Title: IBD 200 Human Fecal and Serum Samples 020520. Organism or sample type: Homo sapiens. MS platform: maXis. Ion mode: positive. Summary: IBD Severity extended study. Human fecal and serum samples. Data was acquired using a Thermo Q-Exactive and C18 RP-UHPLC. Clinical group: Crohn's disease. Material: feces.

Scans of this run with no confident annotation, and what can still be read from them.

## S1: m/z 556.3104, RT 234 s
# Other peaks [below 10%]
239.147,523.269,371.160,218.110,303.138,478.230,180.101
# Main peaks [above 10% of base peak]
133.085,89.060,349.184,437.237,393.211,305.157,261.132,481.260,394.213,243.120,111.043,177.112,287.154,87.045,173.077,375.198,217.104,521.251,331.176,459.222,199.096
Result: Small ions: 89.060 C4H9O2+, 87.045 C4H7O2+. Commonly read as 89.060 (polyethylene glycol unit), though other structures fit.

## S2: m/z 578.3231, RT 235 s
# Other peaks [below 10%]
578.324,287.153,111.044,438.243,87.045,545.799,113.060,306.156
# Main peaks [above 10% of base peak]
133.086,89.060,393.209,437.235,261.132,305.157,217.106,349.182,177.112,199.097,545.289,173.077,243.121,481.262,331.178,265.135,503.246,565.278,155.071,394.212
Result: Small ions: 89.060 C4H9O2+, 87.045 C4H7O2+. Commonly read as 89.060 (polyethylene glycol unit), though other structures fit.

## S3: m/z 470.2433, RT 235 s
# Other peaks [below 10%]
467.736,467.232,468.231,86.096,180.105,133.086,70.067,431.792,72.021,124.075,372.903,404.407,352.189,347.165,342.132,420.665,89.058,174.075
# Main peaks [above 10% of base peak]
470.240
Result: Small ions: 89.058 C4H9O2+, 86.096 C5H12N+, 70.067 C4H8N+. Commonly read as 89.058 (polyethylene glycol unit), 86.096 (leucine or isoleucine immonium), 70.067 (proline immonium), though other structures fit.

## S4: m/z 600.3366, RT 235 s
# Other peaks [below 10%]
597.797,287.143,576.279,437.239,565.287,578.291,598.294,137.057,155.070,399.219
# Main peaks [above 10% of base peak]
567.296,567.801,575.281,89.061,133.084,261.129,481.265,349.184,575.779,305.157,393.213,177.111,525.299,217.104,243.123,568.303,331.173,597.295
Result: Neutral losses: C2H5NO2 to 525.299. Small ions: 89.061 C4H9O2+. Commonly read as 89.061 (polyethylene glycol unit), though other structures fit.

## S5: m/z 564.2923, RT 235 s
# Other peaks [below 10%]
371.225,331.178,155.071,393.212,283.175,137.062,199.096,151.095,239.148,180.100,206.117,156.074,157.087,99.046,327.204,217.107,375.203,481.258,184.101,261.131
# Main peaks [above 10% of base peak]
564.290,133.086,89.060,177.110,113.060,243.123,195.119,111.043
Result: Small ions: 99.046 C5H7O2+, 89.060 C4H9O2+. Commonly read as 89.060 (polyethylene glycol unit), though other structures fit.

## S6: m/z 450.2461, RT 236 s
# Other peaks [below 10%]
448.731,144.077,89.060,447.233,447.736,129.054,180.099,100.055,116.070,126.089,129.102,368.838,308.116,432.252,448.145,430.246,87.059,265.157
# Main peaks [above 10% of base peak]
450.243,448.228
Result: Small ions: 116.070 C5H10NO2+, 89.060 C4H9O2+. Commonly read as 89.060 (polyethylene glycol unit), though other structures fit.

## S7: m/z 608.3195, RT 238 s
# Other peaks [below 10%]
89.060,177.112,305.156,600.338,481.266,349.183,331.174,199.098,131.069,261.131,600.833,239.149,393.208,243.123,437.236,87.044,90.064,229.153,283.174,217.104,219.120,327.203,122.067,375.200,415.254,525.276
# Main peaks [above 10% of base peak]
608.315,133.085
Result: Small ions: 89.060 C4H9O2+, 87.044 C4H7O2+. Commonly read as 89.060 (polyethylene glycol unit), though other structures fit.

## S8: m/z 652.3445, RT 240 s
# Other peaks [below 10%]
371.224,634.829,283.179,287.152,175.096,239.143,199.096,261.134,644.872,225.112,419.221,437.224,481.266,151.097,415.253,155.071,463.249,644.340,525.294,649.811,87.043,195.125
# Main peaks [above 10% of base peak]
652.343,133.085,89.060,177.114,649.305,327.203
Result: Small ions: 89.060 C4H9O2+, 87.043 C4H7O2+. Commonly read as 89.060 (polyethylene glycol unit), though other structures fit. Formula candidates: C32H50N3O11+ (score 0.21, explains 86%).

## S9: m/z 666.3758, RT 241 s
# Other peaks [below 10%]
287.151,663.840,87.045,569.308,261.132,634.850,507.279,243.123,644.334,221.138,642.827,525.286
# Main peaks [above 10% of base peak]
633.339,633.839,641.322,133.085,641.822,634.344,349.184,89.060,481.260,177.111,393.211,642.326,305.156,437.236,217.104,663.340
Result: Small ions: 89.060 C4H9O2+, 87.045 C4H7O2+. Commonly read as 89.060 (polyethylene glycol unit), though other structures fit.

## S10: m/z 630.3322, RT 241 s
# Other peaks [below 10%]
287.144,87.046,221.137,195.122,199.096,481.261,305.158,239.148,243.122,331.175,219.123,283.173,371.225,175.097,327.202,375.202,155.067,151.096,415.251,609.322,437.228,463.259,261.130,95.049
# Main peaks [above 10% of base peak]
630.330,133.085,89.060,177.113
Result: Small ions: 89.060 C4H9O2+, 87.046 C4H7O2+. Commonly read as 89.060 (polyethylene glycol unit), though other structures fit. Formula candidates: C27H52NO15+ (score 0.28, explains 97%).

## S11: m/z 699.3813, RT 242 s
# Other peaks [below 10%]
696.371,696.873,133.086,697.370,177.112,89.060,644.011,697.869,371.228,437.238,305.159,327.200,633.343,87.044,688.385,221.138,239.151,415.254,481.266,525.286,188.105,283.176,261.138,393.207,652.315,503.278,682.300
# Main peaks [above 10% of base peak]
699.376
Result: Small ions: 89.060 C4H9O2+, 87.044 C4H7O2+. Commonly read as 89.060 (polyethylene glycol unit), though other structures fit.

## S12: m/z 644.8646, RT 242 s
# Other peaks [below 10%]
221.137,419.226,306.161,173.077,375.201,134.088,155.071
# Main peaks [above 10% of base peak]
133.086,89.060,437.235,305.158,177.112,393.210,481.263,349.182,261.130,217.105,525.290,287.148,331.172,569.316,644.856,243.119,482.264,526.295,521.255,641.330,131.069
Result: Small ions: 89.060 C4H9O2+. Commonly read as 89.060 (polyethylene glycol unit), though other structures fit.

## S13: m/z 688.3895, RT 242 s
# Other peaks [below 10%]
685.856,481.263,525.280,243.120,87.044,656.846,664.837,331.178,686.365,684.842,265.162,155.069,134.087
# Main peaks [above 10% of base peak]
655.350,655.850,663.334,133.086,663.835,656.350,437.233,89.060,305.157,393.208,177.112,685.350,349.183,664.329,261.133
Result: Small ions: 89.060 C4H9O2+, 87.044 C4H7O2+. Commonly read as 89.060 (polyethylene glycol unit), though other structures fit.

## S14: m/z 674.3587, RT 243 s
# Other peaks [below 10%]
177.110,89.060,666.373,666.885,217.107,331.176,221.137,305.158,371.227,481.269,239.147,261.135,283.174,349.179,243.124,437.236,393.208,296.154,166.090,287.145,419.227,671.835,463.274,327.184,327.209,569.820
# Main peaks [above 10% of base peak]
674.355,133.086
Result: Small ions: 89.060 C4H9O2+. Commonly read as 89.060 (polyethylene glycol unit), though other structures fit. Formula candidates: C33H56NO11S+ (score 0.09, explains 89%).

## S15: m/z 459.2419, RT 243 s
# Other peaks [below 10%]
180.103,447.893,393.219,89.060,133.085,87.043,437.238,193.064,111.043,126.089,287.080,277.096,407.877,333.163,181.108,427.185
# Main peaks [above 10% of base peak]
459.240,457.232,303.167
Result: Small ions: 89.060 C4H9O2+, 87.043 C4H7O2+.

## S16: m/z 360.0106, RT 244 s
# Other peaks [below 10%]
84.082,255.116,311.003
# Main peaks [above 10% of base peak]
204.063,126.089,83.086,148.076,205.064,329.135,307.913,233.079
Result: Small ions: 84.082 C5H10N+, 83.086 C6H11+.

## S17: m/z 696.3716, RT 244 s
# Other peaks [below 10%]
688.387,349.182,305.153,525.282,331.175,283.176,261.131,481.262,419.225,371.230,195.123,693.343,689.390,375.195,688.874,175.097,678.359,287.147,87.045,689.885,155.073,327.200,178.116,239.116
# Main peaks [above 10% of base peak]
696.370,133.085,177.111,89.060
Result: Neutral losses: H2O to 678.359. Small ions: 89.060 C4H9O2+, 87.045 C4H7O2+. Commonly read as 89.060 (polyethylene glycol unit), though other structures fit. Formula candidates: C39H54NO10+ (score 0.11, explains 87%).

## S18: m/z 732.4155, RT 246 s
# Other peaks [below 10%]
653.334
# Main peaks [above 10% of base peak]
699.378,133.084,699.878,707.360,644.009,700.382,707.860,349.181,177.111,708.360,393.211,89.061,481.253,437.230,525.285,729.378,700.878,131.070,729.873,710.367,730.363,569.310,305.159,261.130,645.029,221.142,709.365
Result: Small ions: 89.061 C4H9O2+. Commonly read as 89.061 (polyethylene glycol unit), though other structures fit.

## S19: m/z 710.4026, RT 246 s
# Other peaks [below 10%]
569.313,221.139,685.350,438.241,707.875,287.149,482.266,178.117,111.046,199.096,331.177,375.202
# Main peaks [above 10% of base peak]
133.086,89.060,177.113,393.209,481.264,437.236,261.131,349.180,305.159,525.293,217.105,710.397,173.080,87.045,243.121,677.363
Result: Small ions: 111.046 C6H7O2+, 89.060 C4H9O2+, 87.045 C4H7O2+. Commonly read as 89.060 (polyethylene glycol unit), though other structures fit.
